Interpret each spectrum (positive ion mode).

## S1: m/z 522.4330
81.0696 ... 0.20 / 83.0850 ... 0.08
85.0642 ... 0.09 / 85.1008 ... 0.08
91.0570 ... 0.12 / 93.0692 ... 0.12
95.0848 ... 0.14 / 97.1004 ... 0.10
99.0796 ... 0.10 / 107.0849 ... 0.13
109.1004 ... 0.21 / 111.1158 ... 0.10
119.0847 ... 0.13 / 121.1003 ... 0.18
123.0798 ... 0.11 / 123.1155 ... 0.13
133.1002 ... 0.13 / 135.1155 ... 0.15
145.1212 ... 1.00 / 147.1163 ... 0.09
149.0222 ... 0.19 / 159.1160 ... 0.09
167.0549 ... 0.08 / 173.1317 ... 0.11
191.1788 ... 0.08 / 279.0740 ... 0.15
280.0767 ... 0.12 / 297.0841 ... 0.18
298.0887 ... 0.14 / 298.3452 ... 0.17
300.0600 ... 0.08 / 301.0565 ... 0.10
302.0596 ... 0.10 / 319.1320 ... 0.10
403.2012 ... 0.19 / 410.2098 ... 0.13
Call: Low-mass fragments fit 173.1317 C13H17+, 167.0549 C6H7N4O2+, 159.1160 C12H15+, 147.1163 C11H15+, 145.1212 C8H17O2+, 135.1155 C10H15+, 133.1002 C10H13+, 123.1155 C9H15+, 123.0798 C8H11O+, 121.1003 C9H13+, 119.0847 C9H11+, 111.1158 C8H15+, 109.1004 C8H13+, 107.0849 C8H11+, 99.0796 C6H11O+, 97.1004 C7H13+, 95.0848 C7H11+, 93.0692 C7H9+, 85.1008 C6H13+, 85.0642 C5H9O+, 83.0850 C6H11+, 81.0696 C6H9+. Tentative formulas, best first: C28H60NO7+ (score 0.49, explains 68%). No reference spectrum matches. Observed at 668 s.

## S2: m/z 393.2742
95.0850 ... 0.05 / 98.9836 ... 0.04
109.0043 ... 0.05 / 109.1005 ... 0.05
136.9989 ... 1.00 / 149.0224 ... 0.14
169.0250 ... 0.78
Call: Tentative formulas, best first: C20H42O5P+ (score 0.18, explains 91%). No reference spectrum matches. Observed at 661 s.

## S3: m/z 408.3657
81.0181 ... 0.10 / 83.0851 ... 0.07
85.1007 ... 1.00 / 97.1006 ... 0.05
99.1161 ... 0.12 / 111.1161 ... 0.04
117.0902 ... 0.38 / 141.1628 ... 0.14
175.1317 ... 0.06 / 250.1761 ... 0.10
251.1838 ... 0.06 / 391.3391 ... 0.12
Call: Best ion formula, uncertain: C22H50NO5+. Observed at 668 s.
Fragment ions: 81.0181: CH5O4+; 83.0851: C6H11+; 85.1007: C6H13+; 97.1006: C7H13+; 99.1161: C7H15+; 111.1161: C8H15+; 117.0902: C6H13O2+; 141.1628: C10H21+; 175.1317: C9H19O3+; 251.1838: C12H27O5+; 391.3391: C22H47O5+ (NH3 lost)
Possible structures for C22H46O5 [M+NH4]+ (probability): CCCCCCCCCCOCC(C)OCC(C)OCC(C)OCC(C)O, p=14%; other, p=86%

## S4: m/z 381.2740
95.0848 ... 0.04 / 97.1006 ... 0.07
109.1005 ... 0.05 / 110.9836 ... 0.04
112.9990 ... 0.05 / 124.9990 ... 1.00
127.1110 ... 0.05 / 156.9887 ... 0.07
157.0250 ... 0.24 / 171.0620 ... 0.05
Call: Low-mass fragments fit 109.1005 C8H13+, 97.1006 C7H13+. Tentative formulas, best first: C19H42O5P+ (score 0.14, explains 83%). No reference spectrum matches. Observed at 663 s.

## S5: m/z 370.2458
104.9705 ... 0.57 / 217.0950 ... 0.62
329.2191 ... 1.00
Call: Best ion formula, uncertain: C18H38NNaO3P+. Observed at 664 s.
Fragment ions: 104.9705: H3NaO3P+; 217.0950: C8H19NaO3P+; 329.2191: C16H35NaO3P+ (C2H3N lost)

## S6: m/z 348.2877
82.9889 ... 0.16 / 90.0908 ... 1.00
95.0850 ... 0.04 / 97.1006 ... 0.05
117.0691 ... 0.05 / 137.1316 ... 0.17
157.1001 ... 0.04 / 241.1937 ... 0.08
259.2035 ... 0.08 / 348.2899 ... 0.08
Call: Best ion formula, uncertain: C22H38NO2+. Observed at 666 s.
Fragment ions: 90.0908: C4H12NO+; 95.0850: C7H11+; 97.1006: C7H13+; 117.0691: C9H9+; 137.1316: C10H17+; 157.1001: C12H13+; 259.2035: C18H27O+ (C4H11NO lost); 348.2899: C22H38NO2+ precursor

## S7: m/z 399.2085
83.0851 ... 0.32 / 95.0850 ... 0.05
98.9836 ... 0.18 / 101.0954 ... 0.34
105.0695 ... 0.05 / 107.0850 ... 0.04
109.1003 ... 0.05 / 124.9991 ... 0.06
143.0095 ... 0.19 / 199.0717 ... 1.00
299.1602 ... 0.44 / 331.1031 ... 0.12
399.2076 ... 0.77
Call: Low-mass fragments fit 101.0954 C6H13O+, 95.0850 C7H11+, 83.0851 C6H11+. No formula scored well. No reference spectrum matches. Observed at 669 s.

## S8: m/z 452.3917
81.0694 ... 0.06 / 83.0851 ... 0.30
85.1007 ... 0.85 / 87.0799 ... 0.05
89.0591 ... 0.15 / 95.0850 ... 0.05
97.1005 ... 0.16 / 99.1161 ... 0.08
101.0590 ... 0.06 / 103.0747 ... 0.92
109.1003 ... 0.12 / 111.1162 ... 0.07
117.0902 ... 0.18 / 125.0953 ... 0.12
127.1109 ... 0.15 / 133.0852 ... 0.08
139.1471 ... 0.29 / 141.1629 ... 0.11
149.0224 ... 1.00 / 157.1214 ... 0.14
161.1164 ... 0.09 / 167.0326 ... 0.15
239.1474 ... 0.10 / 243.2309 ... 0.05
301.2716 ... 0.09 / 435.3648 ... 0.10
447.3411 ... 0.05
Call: Likely formula C24H50O6 ([M+NH4]+, ion C24H54NO6+). Observed at 665 s.
Fragment ions: 81.0694: C6H9+; 83.0851: C6H11+; 85.1007: C6H13+; 87.0799: C5H11O+; 95.0850: C7H11+; 97.1005: C7H13+; 99.1161: C7H15+; 101.0590: C5H9O2+; 103.0747: C5H11O2+; 109.1003: C8H13+; 111.1162: C8H15+; 117.0902: C6H13O2+; 125.0953: C8H13O+; 127.1109: C8H15O+; 139.1471: C10H19+; 141.1629: C10H21+; 157.1214: C9H17O2+; 161.1164: C8H17O3+; 239.1474: C10H23O6+; 243.2309: C15H31O2+; 435.3648: C24H51O6+ (NH3 lost)
Possible structures for C24H50O6 [M+NH4]+ (probability): CCCCCCCCCCCCOCC(C)OCC(C)OCCOCCOCCO, p=7%; CCCCCCCCCCCCCCOCCOCCOCCOCCOCCO, p=7%; other, p=86%

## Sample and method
Source given for the study: environmental samples
Instrument: Q Exactive
Preparation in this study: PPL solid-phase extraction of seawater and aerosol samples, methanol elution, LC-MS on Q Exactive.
Study design: Non-targeted metabolomics of solid-phase extracted dissolved organic matter from seawater and sea spray aerosol produced in a marine aerosol reactor tank during induced phytoplankton blooms. Samples come from several bloom stages and blanks.
Time: bloom 2B
Extract: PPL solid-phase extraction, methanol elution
Study: IIN - MART2018 Sea Spray Aerosol
